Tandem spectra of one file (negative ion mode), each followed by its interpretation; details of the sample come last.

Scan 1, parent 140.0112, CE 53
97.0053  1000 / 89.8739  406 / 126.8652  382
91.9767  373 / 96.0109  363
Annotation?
Tentative composition C2H7NO4P-. A better scan would help confirm this. Much of the strong signal is not assigned to this ion. Elutes at 259 s.

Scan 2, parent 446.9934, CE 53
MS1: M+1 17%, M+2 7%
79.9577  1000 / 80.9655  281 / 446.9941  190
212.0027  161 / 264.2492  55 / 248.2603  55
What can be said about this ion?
Reads as inorganic or metal-containing ion. (p = 0.80). Elutes at 269 s.

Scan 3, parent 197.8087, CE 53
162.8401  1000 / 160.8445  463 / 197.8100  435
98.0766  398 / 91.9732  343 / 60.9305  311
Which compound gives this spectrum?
Reads as inorganic or metal-containing ion. (p = 0.65). Elutes at 283 s.

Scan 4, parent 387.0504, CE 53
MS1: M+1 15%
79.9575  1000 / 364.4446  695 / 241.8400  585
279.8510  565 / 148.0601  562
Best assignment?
Reads as inorganic or metal-containing ion. (p = 0.65). Elutes at 286 s.

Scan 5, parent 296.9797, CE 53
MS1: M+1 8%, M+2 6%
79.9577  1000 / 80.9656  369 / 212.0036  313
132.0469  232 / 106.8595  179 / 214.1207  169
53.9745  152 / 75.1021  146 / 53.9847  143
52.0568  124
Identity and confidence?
Reads as inorganic or metal-containing ion. (p = 0.80). Elutes at 295 s.

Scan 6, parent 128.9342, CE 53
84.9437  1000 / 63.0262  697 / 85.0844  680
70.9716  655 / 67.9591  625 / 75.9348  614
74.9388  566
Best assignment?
Reads as inorganic or metal-containing ion. (p = 0.65) The spectrum may be mixed. Elutes at 296 s.

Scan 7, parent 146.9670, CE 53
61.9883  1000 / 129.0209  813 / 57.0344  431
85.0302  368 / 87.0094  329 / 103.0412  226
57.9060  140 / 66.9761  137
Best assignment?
Unknown. The spectrum may be mixed. Elutes at 302 s.

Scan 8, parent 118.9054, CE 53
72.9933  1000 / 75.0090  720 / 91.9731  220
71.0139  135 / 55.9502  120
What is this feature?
Not annotated. The spectrum may be mixed. Elutes at 308 s.

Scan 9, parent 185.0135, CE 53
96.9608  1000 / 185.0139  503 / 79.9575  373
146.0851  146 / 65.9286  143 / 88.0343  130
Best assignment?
Tentative composition C4H11O4P2-. A better scan would help confirm this. (p = 0.82) The spectrum may be mixed. Elutes at 309 s.

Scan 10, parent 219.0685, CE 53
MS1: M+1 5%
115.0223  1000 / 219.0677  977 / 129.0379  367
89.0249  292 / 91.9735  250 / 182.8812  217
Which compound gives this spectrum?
Formula candidates: C9H15O4S- 0.29. Elutes at 312 s.

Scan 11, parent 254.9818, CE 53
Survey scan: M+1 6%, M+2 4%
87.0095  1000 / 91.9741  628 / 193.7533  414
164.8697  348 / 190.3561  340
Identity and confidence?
Composition C6H7O9S-; not identified further. A better scan would help confirm this. Elutes at 319 s.

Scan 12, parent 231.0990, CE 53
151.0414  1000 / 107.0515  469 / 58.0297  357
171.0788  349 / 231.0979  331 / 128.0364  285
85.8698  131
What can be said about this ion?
Losses from the precursor: C2H4O2 to 171.0788. The spectrum may be mixed. Elutes at 339 s.

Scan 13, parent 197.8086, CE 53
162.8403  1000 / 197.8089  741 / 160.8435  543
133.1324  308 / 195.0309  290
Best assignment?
Reads as inorganic or metal-containing ion. (p = 0.65). Elutes at 339 s.

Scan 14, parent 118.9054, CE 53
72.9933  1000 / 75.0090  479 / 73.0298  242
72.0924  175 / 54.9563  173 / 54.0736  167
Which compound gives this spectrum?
No confident match or formula. The spectrum may be mixed. Elutes at 339 s.

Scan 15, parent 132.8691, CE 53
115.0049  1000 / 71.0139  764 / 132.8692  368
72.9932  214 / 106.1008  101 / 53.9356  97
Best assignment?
No annotation. The spectrum may be mixed. Elutes at 353 s.

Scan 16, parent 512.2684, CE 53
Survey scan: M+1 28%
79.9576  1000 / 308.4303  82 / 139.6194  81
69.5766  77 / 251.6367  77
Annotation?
Ion C26H42NO7S-, likely [M-H]- of C26H43NO7S; structure open. A better scan would help confirm this. (p = 0.85). Elutes at 356 s.
Chance of each structure for C26H43NO7S [M-H]-: CC(C=CC(=O)NCCS(=O)(=O)O)C1CCC2C3C(O)C(O)C4CC(O)CCC4(C)C3CCC12C (12%) | CC(CCC(=O)NCCS(=O)(=O)O)C1CCC2C3C(O)C=C4CC(O)CCC4(C)C3CC(O)C12C (in silico) (3%) | not listed (85%)

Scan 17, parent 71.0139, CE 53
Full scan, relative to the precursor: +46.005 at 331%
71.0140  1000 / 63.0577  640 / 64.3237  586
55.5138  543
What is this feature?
Tentative composition C3H3O2-. This ion alone may not settle the call. Much of the strong signal is not assigned to this ion. Elutes at 363 s.

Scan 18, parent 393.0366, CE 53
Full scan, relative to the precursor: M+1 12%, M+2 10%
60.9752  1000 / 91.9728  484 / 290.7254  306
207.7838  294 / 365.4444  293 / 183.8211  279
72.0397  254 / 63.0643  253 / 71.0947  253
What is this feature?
Reads as inorganic or metal-containing ion. (p = 0.65). Elutes at 363 s.

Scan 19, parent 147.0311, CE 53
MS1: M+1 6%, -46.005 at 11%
61.9882  1000 / 87.0093  985 = C3H3O3- loss of C2H4O2 / 85.0301  981 = C4H5O2- loss of CH2O3
57.0344  918 = C3H5O- loss of C2H2O4 / 129.0208  850 / 147.0317  662 = precursor
91.9726  468 / 142.0362  327 / 59.0134  280 = C2H3O2- loss of C3H4O3
Identity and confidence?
Composition C5H7O5-; not identified further. (p = 0.92). Elutes at 366 s.

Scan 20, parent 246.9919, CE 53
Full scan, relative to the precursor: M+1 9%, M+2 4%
123.0464  1000 = C7H7O2- / 246.9925  338 = precursor / 91.9749  263
138.0025  144 / 110.9624  133 / 52.9803  114
54.0066  98
Best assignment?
Ion C8H7O7S-, likely [M-H]- of C8H8O7S; structure open. A better scan would help confirm this. (p = 0.89). Elutes at 369 s.
Chance of each structure for C8H8O7S [M-H]-: 2-[4-hydroxy-3-(sulfooxy)phenyl]acetic acid, O=C(O)Cc1ccc(O)c(OS(=O)(=O)O)c1 (10%) | Sulfonyloxydihydroxyphenylacetic acid, O=C(O)Cc1ccc(OS(=O)(=O)O)c(O)c1 (7%) | not listed (83%)

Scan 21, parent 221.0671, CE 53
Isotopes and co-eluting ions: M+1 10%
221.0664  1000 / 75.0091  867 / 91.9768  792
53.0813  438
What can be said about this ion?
Tentative composition C8H13O7-. A better scan would help confirm this. Elutes at 370 s.

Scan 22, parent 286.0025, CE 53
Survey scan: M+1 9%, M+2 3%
162.0573  1000 = C9H8NO2- / 286.0023  393 = precursor / 160.0421  293
118.0313  269 / 147.0338  233 = C8H5NO2-• / 206.0470  222 = C10H8NO4- loss of SO3
120.0469  216 / 134.0624  126 = C8H8NO- / 95.0437  111
261.1353  110
Best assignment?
Ion C10H8NO7S-, likely [M-H]- of C10H9NO7S; structure open. (p = 0.71). Elutes at 373 s.
Chance of each structure for C10H9NO7S [M-H]-: O=C(O)CC1C(=O)Nc2ccc(OS(=O)(=O)O)cc21 (in silico) (14%) | not listed (86%)

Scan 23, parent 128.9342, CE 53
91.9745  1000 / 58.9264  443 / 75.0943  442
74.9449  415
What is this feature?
Reads as inorganic or metal-containing ion. (p = 0.65) The spectrum may be mixed. Elutes at 373 s.

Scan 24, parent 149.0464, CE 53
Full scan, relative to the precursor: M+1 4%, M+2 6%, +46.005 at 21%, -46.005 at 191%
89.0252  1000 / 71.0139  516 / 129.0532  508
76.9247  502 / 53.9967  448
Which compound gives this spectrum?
Tentative composition C6H5N4O-. Much of the strong signal is not assigned to this ion. Elutes at 376 s.

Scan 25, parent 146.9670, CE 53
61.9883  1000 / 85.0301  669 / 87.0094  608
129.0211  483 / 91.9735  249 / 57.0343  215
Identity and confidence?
Unknown. The spectrum may be mixed. Elutes at 383 s.

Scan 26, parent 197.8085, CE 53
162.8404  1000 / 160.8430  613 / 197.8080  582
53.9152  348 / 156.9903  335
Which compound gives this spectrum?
Reads as inorganic or metal-containing ion. (p = 0.65). Elutes at 383 s.

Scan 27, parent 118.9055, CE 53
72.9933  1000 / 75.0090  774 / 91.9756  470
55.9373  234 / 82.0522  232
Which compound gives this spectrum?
Not annotated. The spectrum may be mixed. Elutes at 386 s.

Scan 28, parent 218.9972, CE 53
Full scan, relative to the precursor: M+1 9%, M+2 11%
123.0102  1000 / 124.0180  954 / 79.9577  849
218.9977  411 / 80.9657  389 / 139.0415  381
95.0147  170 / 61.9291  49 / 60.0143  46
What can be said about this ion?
Ion C7H7O6S-, likely [M-H]- of C7H8O6S; structure open. Elutes at 396 s.

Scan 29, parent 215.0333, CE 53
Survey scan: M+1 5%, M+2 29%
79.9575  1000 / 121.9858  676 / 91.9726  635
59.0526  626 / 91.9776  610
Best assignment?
Reads as inorganic or metal-containing ion. (p = 0.65). Elutes at 397 s.

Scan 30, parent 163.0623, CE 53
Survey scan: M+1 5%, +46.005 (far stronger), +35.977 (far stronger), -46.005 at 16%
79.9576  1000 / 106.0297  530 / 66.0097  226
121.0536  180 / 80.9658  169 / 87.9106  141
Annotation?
Losses from the precursor: C2H2O to 121.0536. Elutes at 400 s.

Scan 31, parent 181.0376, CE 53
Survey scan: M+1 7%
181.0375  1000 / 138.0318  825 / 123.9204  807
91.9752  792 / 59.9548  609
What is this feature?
Reads as inorganic or metal-containing ion. (p = 0.65). Elutes at 417 s.

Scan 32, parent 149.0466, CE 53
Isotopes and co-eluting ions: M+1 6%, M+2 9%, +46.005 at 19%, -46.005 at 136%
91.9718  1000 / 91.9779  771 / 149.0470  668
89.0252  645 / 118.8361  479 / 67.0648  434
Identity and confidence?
Tentative composition C6H5N4O-. Much of the strong signal is not assigned to this ion. Elutes at 423 s.

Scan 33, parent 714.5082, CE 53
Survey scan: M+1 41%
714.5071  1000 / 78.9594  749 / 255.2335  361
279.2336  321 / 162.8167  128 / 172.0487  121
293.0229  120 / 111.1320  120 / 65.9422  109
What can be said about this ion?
Formula candidates: C39H73NO8P- 0.45. Elutes at 427 s.

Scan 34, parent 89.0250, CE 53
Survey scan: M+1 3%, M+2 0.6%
89.0251  1000 = precursor / 71.0141  28 = C3H3O2- loss of H2O / 87.0095  20
72.9936  5 = C2HO3- loss of CH4
Annotation?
Ion C3H5O3-, likely [M-H]- of C3H6O3; structure open. (p = 0.84). Elutes at 430 s.
Chance of each structure for C3H6O3 [M-H]-: Lactic acid, CC(O)C(=O)O (12%) | 1,1-dihydroxypropan-2-one, CC(=O)C(O)O (8%) | Dihydroxyacetone, O=C(CO)CO (6%) | prop-2-ene-1,1,2-triol, C=C(O)C(O)O (5%) | 3,3-dihydroxypropanal, O=CCC(O)O (4%) | not listed (65%)

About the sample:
Source: Rattus norvegicus
Acquired on: Thermo Q Exactive Orbitrap
Preparation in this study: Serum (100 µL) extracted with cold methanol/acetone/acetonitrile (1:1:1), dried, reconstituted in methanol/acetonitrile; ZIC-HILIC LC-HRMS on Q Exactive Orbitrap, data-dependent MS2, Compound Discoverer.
Health: control (group housed)
Dose: 15 mg/kg/day
Treatment: fluoxetine
Material: serum
Time: 3 weeks treatment
Data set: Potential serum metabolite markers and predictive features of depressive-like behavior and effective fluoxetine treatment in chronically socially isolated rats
